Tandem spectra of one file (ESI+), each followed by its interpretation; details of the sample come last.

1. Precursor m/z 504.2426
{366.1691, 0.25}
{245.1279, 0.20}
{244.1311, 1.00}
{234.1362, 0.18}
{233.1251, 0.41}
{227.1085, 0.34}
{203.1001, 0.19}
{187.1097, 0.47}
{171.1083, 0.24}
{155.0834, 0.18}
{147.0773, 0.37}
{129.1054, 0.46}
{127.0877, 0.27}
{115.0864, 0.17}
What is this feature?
Low-mass fragments fit 115.0864 C5H11N2O+. No confident formula. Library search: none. Retention time: 161 s.

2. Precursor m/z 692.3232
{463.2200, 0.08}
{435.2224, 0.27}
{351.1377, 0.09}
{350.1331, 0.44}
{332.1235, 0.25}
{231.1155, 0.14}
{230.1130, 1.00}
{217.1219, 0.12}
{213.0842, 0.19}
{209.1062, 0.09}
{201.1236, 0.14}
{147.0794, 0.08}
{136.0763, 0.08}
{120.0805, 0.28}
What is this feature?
Low-mass fragments fit 136.0763 C8H10NO+, 120.0805 C8H10N+. Often a marker: 120.0805 (phenylalanine immonium); isomers are possible. No confident formula. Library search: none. Retention time: 197 s.

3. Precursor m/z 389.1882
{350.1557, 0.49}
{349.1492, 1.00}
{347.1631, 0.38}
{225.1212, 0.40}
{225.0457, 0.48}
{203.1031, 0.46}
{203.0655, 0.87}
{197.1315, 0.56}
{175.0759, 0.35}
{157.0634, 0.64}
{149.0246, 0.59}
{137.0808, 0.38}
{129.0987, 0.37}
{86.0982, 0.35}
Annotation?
No confident formula. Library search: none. Retention time: 216 s.

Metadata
Species: Escherichia coli
MS platform: maXis
Preparation in this study: Isolates grown on Todd Hewitt agar plates, extracted and analyzed by LC-MS on a maXis qTOF.
This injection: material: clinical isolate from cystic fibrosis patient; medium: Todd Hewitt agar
Study: CF Strains Todd Hewitt Agar
Accession: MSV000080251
